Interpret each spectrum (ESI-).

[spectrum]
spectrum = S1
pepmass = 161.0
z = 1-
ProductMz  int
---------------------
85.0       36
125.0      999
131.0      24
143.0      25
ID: Ion formula probably C6H3Cl2O-. A better scan would help confirm this. Elutes at 40.9 min. CE 35.

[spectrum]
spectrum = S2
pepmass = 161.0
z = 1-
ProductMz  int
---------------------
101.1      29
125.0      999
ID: Ion formula probably C6H3Cl2O-. A better scan would help confirm this. Elutes at 41.0 min. CE 35.

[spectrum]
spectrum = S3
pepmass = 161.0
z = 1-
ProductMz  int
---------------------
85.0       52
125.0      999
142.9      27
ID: Likely inorganic or metal-containing ion. (p = 0.65). Elutes at 41.0 min. CE 35.

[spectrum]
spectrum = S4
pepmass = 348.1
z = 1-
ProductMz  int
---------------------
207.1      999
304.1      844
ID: Ion formula probably C16H18N3O4S-. A better scan would help confirm this. Elutes at 41.0 min. CE 35.

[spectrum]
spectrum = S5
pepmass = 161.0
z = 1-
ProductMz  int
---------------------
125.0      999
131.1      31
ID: Likely inorganic or metal-containing ion. (p = 0.65). Elutes at 41.0 min. CE 35.

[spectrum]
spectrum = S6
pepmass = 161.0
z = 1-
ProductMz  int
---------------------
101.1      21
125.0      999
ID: The ion is C6H3Cl2O-. May be an in-source fragment. Elutes at 41.1 min. CE 35.

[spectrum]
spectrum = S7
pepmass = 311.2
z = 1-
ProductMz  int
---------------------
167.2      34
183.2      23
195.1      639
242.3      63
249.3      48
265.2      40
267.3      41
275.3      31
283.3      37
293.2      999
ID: The ion is C18H31O4-. A better scan would help confirm this. Elutes at 41.1 min. CE 35.

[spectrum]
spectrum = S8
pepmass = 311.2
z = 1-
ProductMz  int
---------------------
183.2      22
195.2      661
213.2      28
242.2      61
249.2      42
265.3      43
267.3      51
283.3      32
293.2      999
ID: The ion is C18H31O4-. A better scan would help confirm this. Elutes at 41.1 min. CE 35.

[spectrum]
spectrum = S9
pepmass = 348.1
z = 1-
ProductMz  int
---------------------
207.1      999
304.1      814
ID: Tentatively Ampicillin, CC1(C)SC2C(NC(=O)C(N)c3ccccc3)C(=O)N2C1C(=O)O or a related isomer (C16H19N3O4S, [M-H]-). A better scan would help confirm this. (p = 0.68). Elutes at 41.1 min. CE 35.
Chance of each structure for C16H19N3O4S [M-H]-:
  Ampicillin, CC1(C)SC2C(NC(=O)C(N)c3ccccc3)C(=O)N2C1C(=O)O, p=68%
  Penicillin T, CC1(C)SC2C(NC(=O)Cc3ccc(N)cc3)C(=O)N2C1C(=O)O, p=3%
  something else, p=29%

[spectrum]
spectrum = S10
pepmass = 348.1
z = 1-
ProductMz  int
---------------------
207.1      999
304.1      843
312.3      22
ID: Tentatively Ampicillin, CC1(C)SC2C(NC(=O)C(N)c3ccccc3)C(=O)N2C1C(=O)O or a related isomer (C16H19N3O4S, [M-H]-). A better scan would help confirm this. (p = 0.68). Elutes at 41.1 min. CE 35.
Chance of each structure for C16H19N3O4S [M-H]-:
  Ampicillin, CC1(C)SC2C(NC(=O)C(N)c3ccccc3)C(=O)N2C1C(=O)O, p=68%
  Penicillin T, CC1(C)SC2C(NC(=O)Cc3ccc(N)cc3)C(=O)N2C1C(=O)O, p=3%
  something else, p=29%

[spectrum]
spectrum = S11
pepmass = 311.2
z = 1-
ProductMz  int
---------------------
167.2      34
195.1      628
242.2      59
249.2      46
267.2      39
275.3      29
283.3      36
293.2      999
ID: A weak lead: FA 18:2;O2, C18H32O4, [M-H]-. A better scan would help confirm this. (p = 0.51). Elutes at 41.2 min. CE 35.

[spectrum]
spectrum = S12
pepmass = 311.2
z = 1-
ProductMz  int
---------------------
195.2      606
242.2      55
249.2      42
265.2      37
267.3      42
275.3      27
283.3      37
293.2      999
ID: The ion is C18H31O4-. A better scan would help confirm this. Elutes at 41.2 min. CE 35.

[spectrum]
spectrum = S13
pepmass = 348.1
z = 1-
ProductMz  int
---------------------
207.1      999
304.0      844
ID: Ion formula probably C16H18N3O4S-. A better scan would help confirm this. Elutes at 41.2 min. CE 35.

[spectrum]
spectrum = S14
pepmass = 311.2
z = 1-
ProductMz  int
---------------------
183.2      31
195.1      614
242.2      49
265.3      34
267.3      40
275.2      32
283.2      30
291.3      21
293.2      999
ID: The ion is C18H31O4-. A better scan would help confirm this. Elutes at 41.2 min. CE 35.

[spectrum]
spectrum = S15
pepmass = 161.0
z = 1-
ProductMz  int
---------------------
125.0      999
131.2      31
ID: Ion formula probably C6H3Cl2O-. A better scan would help confirm this. Elutes at 41.2 min. CE 35.

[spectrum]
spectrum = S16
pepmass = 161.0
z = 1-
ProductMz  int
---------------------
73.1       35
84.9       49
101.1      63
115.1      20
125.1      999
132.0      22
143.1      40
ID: Ion formula probably C6H3Cl2O-. A better scan would help confirm this. Elutes at 41.3 min. CE 35.

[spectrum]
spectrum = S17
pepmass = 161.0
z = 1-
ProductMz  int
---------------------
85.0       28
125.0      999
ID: Ion formula probably C6H3Cl2O-. A better scan would help confirm this. Elutes at 41.3 min. CE 35.

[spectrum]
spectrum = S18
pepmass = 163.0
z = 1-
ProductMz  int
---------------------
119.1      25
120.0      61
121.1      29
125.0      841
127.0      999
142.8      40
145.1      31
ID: Ion formula probably C6H3Cl2O-. What was isolated is the M+2 isotope of that ion. Elutes at 41.3 min. CE 35.

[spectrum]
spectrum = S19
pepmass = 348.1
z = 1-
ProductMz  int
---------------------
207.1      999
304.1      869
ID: Tentatively Ampicillin, CC1(C)SC2C(NC(=O)C(N)c3ccccc3)C(=O)N2C1C(=O)O or a related isomer (C16H19N3O4S, [M-H]-). A better scan would help confirm this. (p = 0.56). Elutes at 41.3 min. CE 35.
Chance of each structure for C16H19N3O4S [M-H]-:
  Ampicillin, CC1(C)SC2C(NC(=O)C(N)c3ccccc3)C(=O)N2C1C(=O)O, p=56%
  CC1(C)SC2CN(NC(=O)Cc3ccccc3)C(=O)N2C1C(=O)O, p=6%
  Penicillin T, CC1(C)SC2C(NC(=O)Cc3ccc(N)cc3)C(=O)N2C1C(=O)O, p=6%
  cephradine, CC1=C(C(=O)O)N2C(=O)C(NC(=O)C(N)C3=CCC=CC3)C2SC1, p=4%
  something else, p=28%

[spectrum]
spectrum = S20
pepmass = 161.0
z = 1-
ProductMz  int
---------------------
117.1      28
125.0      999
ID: Ion formula probably C6H3Cl2O-. A better scan would help confirm this. Elutes at 41.3 min. CE 35.

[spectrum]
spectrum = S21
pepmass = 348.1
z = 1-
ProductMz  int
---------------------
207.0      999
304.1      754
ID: Ion formula probably C16H18N3O4S-. A better scan would help confirm this. Elutes at 41.4 min. CE 35.

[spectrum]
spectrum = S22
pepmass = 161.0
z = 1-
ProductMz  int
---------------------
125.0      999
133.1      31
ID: Likely inorganic or metal-containing ion. (p = 0.65). Elutes at 41.4 min. CE 35.

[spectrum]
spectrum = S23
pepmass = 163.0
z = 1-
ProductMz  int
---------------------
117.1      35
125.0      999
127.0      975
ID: Ion formula probably C6H3Cl2O-. What was isolated is the M+2 isotope of that ion. Elutes at 41.4 min. CE 35.

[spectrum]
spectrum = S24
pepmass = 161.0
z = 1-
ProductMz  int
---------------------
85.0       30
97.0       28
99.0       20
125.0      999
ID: Likely inorganic or metal-containing ion. (p = 0.65). Elutes at 41.4 min. CE 35.

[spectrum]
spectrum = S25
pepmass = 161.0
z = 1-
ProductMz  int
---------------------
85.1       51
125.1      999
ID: Ion formula probably C6H3Cl2O-. A better scan would help confirm this. Elutes at 41.4 min. CE 35.

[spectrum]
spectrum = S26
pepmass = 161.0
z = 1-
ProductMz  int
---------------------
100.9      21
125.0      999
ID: Ion formula probably C6H3Cl2O-. A better scan would help confirm this. Elutes at 41.5 min. CE 35.

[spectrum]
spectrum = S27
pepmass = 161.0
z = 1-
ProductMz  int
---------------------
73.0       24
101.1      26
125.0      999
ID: Ion formula probably C6H3Cl2O-. A better scan would help confirm this. Elutes at 41.5 min. CE 35.

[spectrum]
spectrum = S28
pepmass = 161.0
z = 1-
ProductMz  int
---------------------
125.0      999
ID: Ion formula probably C6H3Cl2O-. A better scan would help confirm this. Elutes at 41.5 min. CE 35.

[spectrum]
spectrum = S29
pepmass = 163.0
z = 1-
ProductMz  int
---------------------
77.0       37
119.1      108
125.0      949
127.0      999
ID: Ion formula probably C6H3Cl2O-. What was isolated is the M+2 isotope of that ion. Elutes at 41.5 min. CE 35.

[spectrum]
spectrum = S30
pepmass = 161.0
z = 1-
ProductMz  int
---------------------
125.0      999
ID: Ion formula probably C6H3Cl2O-. A better scan would help confirm this. Elutes at 41.6 min. CE 35.

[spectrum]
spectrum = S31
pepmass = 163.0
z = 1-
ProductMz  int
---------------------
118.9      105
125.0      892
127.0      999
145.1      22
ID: Ion formula probably C6H3Cl2O-. What was isolated is the M+2 isotope of that ion. Elutes at 41.6 min. CE 35.

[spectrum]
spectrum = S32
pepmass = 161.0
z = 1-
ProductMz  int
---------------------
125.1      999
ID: Ion formula probably C6H3Cl2O-. A better scan would help confirm this. Elutes at 41.6 min. CE 35.

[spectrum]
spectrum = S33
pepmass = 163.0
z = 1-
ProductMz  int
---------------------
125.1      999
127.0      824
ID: Ion formula probably C6H3Cl2O-. What was isolated is the M+2 isotope of that ion. Elutes at 41.6 min. CE 35.

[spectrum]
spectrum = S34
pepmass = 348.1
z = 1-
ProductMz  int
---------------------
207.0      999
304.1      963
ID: Tentatively Ampicillin, CC1(C)SC2C(NC(=O)C(N)c3ccccc3)C(=O)N2C1C(=O)O or a related isomer (C16H19N3O4S, [M-H]-). A better scan would help confirm this. (p = 0.56). Elutes at 41.6 min. CE 35.
Chance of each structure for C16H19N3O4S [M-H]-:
  Ampicillin, CC1(C)SC2C(NC(=O)C(N)c3ccccc3)C(=O)N2C1C(=O)O, p=56%
  CC1(C)SC2CN(NC(=O)Cc3ccccc3)C(=O)N2C1C(=O)O, p=6%
  Penicillin T, CC1(C)SC2C(NC(=O)Cc3ccc(N)cc3)C(=O)N2C1C(=O)O, p=6%
  cephradine, CC1=C(C(=O)O)N2C(=O)C(NC(=O)C(N)C3=CCC=CC3)C2SC1, p=4%
  something else, p=28%

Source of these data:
Listed for the study as a whole: Jatropha curcas, blank sample
Mass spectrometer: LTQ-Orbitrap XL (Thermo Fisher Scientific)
Sample: tissue: fruit; organism: Jatropha curcas; isolate: KDRI2022_SE15_JC0001
Study: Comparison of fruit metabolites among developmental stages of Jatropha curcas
